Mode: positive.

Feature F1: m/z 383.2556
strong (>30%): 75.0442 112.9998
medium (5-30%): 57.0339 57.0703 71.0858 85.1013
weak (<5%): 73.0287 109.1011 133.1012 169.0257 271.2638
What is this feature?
Formula candidates: C18H40O6P+, score 0.13. By mass alone: 85.1013 C6H13+, 75.0442 C3H7O2+, 71.0858 C5H11+, 57.0703 C4H9+, 57.0339 C3H5O+. Retention time: 4.6 min.

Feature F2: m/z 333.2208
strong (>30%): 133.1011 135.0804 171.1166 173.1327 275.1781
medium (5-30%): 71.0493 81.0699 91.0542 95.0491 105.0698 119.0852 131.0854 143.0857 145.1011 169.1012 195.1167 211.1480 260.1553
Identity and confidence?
Formula candidates: C24H29O+, score 0.88. Assuming C24H29O+: main product ions: 275.1781 C21H23+, 211.1480 C16H19+, 195.1167 C15H15+, 173.1327 C13H17+, 171.1166 C13H15+, 169.1012 C13H13+, 145.1011 C11H13+, 143.0857 C11H11+, 135.0804 C9H11O+, 133.1011 C10H13+, 131.0854 C10H11+, 119.0852 C9H11+, 105.0698 C8H9+, 95.0491 C6H7O+, 91.0542 C7H7+, 81.0699 C6H9+, 71.0493 C4H7O+. Retention time: 4.6 min.

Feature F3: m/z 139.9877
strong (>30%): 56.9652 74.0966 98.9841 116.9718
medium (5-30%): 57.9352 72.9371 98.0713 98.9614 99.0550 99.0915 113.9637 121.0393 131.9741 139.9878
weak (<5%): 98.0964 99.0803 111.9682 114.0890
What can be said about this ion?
Likely inorganic or metal-containing ion. Retention time: 4.6 min.

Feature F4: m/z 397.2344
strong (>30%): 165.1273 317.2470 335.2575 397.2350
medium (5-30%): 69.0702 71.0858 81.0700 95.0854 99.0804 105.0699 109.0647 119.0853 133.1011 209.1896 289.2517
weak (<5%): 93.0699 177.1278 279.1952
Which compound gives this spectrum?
Best ion formula, uncertain: C25H33O4+. This scan alone may not settle the call. Retention time: 4.6 min.

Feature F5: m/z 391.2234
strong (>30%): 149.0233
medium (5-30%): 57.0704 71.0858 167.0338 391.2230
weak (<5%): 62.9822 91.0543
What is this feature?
Composition C21H36KO4+; not identified further. This ion alone may not settle the call. Retention time: 4.6 min.

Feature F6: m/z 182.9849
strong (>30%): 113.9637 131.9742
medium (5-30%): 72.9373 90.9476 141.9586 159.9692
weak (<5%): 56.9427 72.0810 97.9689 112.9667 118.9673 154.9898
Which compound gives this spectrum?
Likely inorganic or metal-containing ion. Retention time: 4.6 min.

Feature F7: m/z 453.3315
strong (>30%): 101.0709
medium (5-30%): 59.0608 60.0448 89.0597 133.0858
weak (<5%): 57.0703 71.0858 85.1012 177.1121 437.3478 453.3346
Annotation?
Best ion formula, uncertain: C25H45N2O5+. Retention time: 4.6 min.
Annotated peaks: m/z 453.3346 precursor; m/z 101.0709 C4H9N2O+; m/z 60.0448 C2H6NO+; m/z 59.0608 C2H7N2+; m/z 57.0703 C4H9+

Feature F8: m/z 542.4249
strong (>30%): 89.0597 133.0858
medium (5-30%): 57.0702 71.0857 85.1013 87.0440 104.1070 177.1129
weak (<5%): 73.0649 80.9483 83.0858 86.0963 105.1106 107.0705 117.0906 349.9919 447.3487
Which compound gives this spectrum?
Tentatively CCCCCCCCCCCOCCOCCOCCOCCOCCOCCOCCOCCO or a related isomer (C27H56O9, [M+NH4]+). Class: Organooxygen compounds. Retention time: 4.7 min.
Chance of each structure for C27H56O9 [M+NH4]+: CCCCCCCCCCCOCCOCCOCCOCCOCCOCCOCCOCCO 0.60; other 0.40
Annotated peaks: m/z 177.1129 C8H17O4+; m/z 133.0858 C6H13O3+; m/z 89.0597 C4H9O2+; m/z 87.0440 C4H7O2+; m/z 85.1013 C6H13+; m/z 71.0857 C5H11+; m/z 57.0702 C4H9+

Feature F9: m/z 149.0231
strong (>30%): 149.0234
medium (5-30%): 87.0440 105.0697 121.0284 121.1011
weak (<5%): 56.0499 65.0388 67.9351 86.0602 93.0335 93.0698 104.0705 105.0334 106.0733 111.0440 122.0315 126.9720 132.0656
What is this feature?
Composition C8H5O3+; not identified further. Retention time: 4.7 min.

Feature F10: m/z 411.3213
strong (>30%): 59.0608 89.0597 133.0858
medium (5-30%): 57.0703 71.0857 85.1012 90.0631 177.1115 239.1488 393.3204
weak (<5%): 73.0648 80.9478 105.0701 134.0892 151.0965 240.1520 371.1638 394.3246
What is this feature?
By mass alone: 89.0597 C4H9O2+, 85.1012 C6H13+, 71.0857 C5H11+, 59.0608 C2H7N2+, 57.0703 C4H9+. Often a marker: 89.0597 (polyethylene glycol unit); isomers are possible. Retention time: 4.7 min.

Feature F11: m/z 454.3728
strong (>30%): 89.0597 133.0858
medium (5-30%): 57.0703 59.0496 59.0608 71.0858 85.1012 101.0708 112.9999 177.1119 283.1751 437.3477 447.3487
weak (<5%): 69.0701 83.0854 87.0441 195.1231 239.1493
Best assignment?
Tentatively CCCCCCCCCCCOCCOCCOCCOCCOCCOCCO or a related isomer (C23H48O7, [M+NH4]+). Class: Organooxygen compounds. Retention time: 4.7 min.
Chance of each structure for C23H48O7 [M+NH4]+: CCCCCCCCCCCOCCOCCOCCOCCOCCOCCO 0.66; other 0.34
Annotated peaks: m/z 437.3477 C23H49O7+ loss of NH3; m/z 283.1751 C12H27O7+; m/z 177.1119 C8H17O4+; m/z 133.0858 C6H13O3+; m/z 89.0597 C4H9O2+; m/z 85.1012 C6H13+; m/z 71.0858 C5H11+; m/z 59.0496 C3H7O+; m/z 57.0703 C4H9+

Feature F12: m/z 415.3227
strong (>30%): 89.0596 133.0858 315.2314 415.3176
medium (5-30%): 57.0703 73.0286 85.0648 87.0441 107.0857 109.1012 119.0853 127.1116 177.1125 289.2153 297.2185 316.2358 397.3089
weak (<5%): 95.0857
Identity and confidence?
By mass alone: 119.0853 C9H11+, 109.1012 C8H13+, 107.0857 C8H11+, 95.0857 C7H11+, 89.0596 C4H9O2+, 87.0441 C4H7O2+, 73.0286 C3H5O2+, 57.0703 C4H9+. Often a marker: 89.0596 (polyethylene glycol unit); isomers are possible. Retention time: 4.7 min.

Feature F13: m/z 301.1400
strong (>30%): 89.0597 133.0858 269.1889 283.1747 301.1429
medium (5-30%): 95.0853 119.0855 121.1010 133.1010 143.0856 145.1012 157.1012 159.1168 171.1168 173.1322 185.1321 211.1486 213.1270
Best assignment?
Best ion formula, uncertain: C16H22NaO4+. Retention time: 4.7 min.
Annotated peaks: m/z 301.1429 precursor; m/z 213.1270 C15H17O+ loss of CH5NaO3; m/z 185.1321 C14H17+; m/z 173.1322 C13H17+; m/z 171.1168 C13H15+; m/z 159.1168 C12H15+; m/z 157.1012 C12H13+; m/z 145.1012 C11H13+; m/z 143.0856 C11H11+; m/z 133.1010 C10H13+; m/z 121.1010 C9H13+; m/z 119.0855 C9H11+; m/z 95.0853 C7H11+

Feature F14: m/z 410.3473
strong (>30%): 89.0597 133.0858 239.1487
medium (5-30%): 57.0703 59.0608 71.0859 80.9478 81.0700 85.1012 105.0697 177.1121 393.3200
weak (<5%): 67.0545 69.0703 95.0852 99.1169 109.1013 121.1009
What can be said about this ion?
Tentatively 2-[2-[2-[2-(2-undecoxyethoxy)ethoxy]ethoxy]ethoxy]ethanol, CCCCCCCCCCCOCCOCCOCCOCCOCCO or a related isomer (C21H44O6, [M+NH4]+). Class: Organooxygen compounds. Retention time: 4.7 min.
Chance of each structure for C21H44O6 [M+NH4]+: 2-[2-[2-[2-(2-undecoxyethoxy)ethoxy]ethoxy]ethoxy]ethanol, CCCCCCCCCCCOCCOCCOCCOCCOCCO 0.56; CC(C)CCCCCCCCOCCOCCOCCOCCOCCO 0.06; CCCCCCCC(C)CCOCCOCCOCCOCCOCCO 0.05; CCC(C)CCCCCCCOCCOCCOCCOCCOCCO 0.05; other 0.28
Annotated peaks: m/z 393.3200 C21H45O6+ loss of NH3; m/z 239.1487 C10H23O6+; m/z 121.1009 C9H13+; m/z 105.0697 C8H9+; m/z 95.0852 C7H11+; m/z 85.1012 C6H13+; m/z 81.0700 C6H9+; m/z 71.0859 C5H11+; m/z 57.0703 C4H9+

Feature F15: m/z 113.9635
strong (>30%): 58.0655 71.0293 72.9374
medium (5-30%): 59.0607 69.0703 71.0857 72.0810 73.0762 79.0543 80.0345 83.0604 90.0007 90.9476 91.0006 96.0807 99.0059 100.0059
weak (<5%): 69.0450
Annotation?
No annotation. Retention time: 4.7 min.

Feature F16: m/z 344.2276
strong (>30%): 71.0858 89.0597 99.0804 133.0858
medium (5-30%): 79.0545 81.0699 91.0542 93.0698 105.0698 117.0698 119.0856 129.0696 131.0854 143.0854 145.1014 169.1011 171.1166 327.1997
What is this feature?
[M+NH4]+ of C14H30O8; best candidate, uncertain: heptaethylene glycol, OCCOCCOCCOCCOCCOCCOCCO. Retention time: 4.7 min.
Chance of each structure for C14H30O8 [M+NH4]+: heptaethylene glycol, OCCOCCOCCOCCOCCOCCOCCO 0.61; 2-(1,1,12-trihydroperoxydodecoxy)ethanol, OCCOC(CCCCCCCCCCCOO)(OO)OO 0.04; other 0.35
Annotated peaks: m/z 327.1997 C14H31O8+ loss of NH3; m/z 171.1166 C13H15+; m/z 169.1011 C13H13+; m/z 145.1014 C11H13+; m/z 143.0854 C11H11+; m/z 133.0858 C6H13O3+; m/z 131.0854 C10H11+; m/z 129.0696 C10H9+; m/z 119.0856 C9H11+; m/z 117.0698 C9H9+; m/z 105.0698 C8H9+; m/z 99.0804 C6H11O+; m/z 93.0698 C7H9+; m/z 91.0542 C7H7+; m/z 89.0597 C4H9O2+; m/z 81.0699 C6H9+; m/z 79.0545 C6H7+; m/z 71.0858 C5H11+

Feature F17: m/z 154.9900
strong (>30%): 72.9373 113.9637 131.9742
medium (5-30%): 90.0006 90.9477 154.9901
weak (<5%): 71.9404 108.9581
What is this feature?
Likely inorganic or metal-containing ion. Retention time: 4.7 min.

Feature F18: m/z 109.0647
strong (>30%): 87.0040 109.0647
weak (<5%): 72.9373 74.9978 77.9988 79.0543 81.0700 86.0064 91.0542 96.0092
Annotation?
Best ion formula, uncertain: C7H9O+. May be an in-source fragment. Retention time: 4.8 min.

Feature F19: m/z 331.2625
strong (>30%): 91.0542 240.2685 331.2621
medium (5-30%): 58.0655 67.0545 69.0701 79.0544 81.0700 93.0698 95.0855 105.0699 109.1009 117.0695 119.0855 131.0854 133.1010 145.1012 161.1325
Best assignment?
C22H35O2+; most likely C22H34O2 as [M+H]+. No structure assigned. Class: Fatty Acyls. Retention time: 4.8 min.
Annotated peaks: m/z 331.2621 precursor; m/z 161.1325 C12H17+; m/z 145.1012 C11H13+; m/z 133.1010 C10H13+; m/z 131.0854 C10H11+; m/z 119.0855 C9H11+; m/z 117.0695 C9H9+; m/z 109.1009 C8H13+; m/z 105.0699 C8H9+; m/z 95.0855 C7H11+; m/z 93.0698 C7H9+; m/z 91.0542 C7H7+; m/z 81.0700 C6H9+; m/z 79.0544 C6H7+; m/z 69.0701 C5H9+; m/z 67.0545 C5H7+

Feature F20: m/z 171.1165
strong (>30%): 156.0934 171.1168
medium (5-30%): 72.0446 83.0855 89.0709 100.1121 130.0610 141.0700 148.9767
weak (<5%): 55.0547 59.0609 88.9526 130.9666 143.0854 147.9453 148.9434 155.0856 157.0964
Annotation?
Best ion formula, uncertain: C13H15+. Retention time: 4.8 min.
Annotated peaks: m/z 171.1168 precursor; m/z 156.0934 C12H12+•; m/z 143.0854 C11H11+ loss of C2H4; m/z 141.0700 C11H9+ loss of C2H6; m/z 83.0855 C6H11+ loss of C7H4

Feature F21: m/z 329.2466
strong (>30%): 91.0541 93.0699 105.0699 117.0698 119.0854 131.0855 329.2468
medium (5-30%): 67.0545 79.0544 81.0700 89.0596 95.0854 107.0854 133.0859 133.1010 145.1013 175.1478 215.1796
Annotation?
Probably FA 22:5;O, C22H34O3, as [M+H-H2O]+. Retention time: 4.8 min.
Annotated peaks: m/z 329.2468 precursor; m/z 215.1796 C16H23+; m/z 175.1478 C13H19+; m/z 145.1013 C11H13+; m/z 133.1010 C10H13+; m/z 131.0855 C10H11+; m/z 119.0854 C9H11+; m/z 117.0698 C9H9+; m/z 107.0854 C8H11+; m/z 105.0699 C8H9+; m/z 95.0854 C7H11+; m/z 93.0699 C7H9+; m/z 91.0541 C7H7+; m/z 81.0700 C6H9+; m/z 79.0544 C6H7+; m/z 67.0545 C5H7+

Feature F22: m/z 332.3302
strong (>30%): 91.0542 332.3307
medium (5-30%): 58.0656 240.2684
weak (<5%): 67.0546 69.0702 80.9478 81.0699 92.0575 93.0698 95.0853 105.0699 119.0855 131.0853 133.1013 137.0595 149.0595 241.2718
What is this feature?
Likely Benzyl-dimethyl-tetradecylammonium, CCCCCCCCCCCCCC[N+](C)(C)Cc1ccccc1 or a close isomer (C23H42N, [M]+). Class: Benzene and substituted derivatives. Retention time: 4.8 min.
Chance of each structure for C23H42N [M]+: Benzyl-dimethyl-tetradecylammonium, CCCCCCCCCCCCCC[N+](C)(C)Cc1ccccc1 0.85; other 0.15
Annotated peaks: m/z 332.3307 precursor; m/z 240.2684 C16H34N+ loss of C7H8; m/z 105.0699 C8H9+; m/z 91.0542 C7H7+; m/z 58.0656 C3H8N+

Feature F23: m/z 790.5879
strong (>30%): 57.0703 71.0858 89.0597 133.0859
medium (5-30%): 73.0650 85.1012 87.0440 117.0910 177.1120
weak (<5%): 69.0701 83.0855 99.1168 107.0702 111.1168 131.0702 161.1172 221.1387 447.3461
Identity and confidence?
C39H84NO14+; most likely C39H80O14 as [M+NH4]+. No structure assigned. Class: Organooxygen compounds. Retention time: 4.8 min.
Chance of each structure for C39H80O14 [M+NH4]+: CCCCCCCCCCCCCOCCOCCOCCOCCOCCOCCOCCOCCOCCOCCOCCOCCOCCO 0.26; CC(C)CCCCCCCCCCOCCOCCOCCOCCOCCOCCOCCOCCOCCOCCOCCOCCOCCO 0.05; other 0.69
Annotated peaks: m/z 177.1120 C8H17O4+; m/z 133.0859 C6H13O3+; m/z 117.0910 C6H13O2+; m/z 89.0597 C4H9O2+; m/z 87.0440 C4H7O2+; m/z 85.1012 C6H13+; m/z 73.0650 C4H9O+; m/z 71.0858 C5H11+; m/z 69.0701 C5H9+; m/z 57.0703 C4H9+

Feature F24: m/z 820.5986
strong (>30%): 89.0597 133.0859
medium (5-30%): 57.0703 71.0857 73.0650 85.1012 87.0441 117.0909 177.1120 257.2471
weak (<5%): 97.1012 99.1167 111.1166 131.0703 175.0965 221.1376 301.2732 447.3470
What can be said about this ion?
C40H86NO15+; most likely C40H82O15 as [M+NH4]+. No structure assigned. Retention time: 4.8 min.
Chance of each structure for C40H82O15 [M+NH4]+: CCCCCCCCCCCCOCCOCCOCCOCCOCCOCCOCCOCCOCCOCCOCCOCCOCCOCCO 0.42; other 0.58
Annotated peaks: m/z 257.2471 C16H33O2+; m/z 177.1120 C8H17O4+; m/z 133.0859 C6H13O3+; m/z 117.0909 C6H13O2+; m/z 89.0597 C4H9O2+; m/z 87.0441 C4H7O2+; m/z 85.1012 C6H13+; m/z 73.0650 C4H9O+; m/z 71.0857 C5H11+; m/z 57.0703 C4H9+

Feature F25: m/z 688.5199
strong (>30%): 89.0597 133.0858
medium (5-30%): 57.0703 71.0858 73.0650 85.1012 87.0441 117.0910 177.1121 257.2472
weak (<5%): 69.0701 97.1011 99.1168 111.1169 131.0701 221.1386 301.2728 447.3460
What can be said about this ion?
Tentatively CCCCCCCCCCCCOCCOCCOCCOCCOCCOCCOCCOCCOCCOCCOCCO or a related isomer (C34H70O12, [M+NH4]+). Class: Organooxygen compounds. Retention time: 4.9 min.
Chance of each structure for C34H70O12 [M+NH4]+: CCCCCCCCCCCCOCCOCCOCCOCCOCCOCCOCCOCCOCCOCCOCCO 0.57; other 0.43
Annotated peaks: m/z 257.2472 C16H33O2+; m/z 177.1121 C8H17O4+; m/z 133.0858 C6H13O3+; m/z 117.0910 C6H13O2+; m/z 89.0597 C4H9O2+; m/z 87.0441 C4H7O2+; m/z 85.1012 C6H13+; m/z 73.0650 C4H9O+; m/z 71.0858 C5H11+; m/z 57.0703 C4H9+

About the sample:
Source given for the study: environmental samples
MS platform: Q Exactive
Preparation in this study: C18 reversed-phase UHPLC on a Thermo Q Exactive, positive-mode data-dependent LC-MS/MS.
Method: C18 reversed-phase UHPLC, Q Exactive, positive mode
Title: EMP 500 Metabolomics
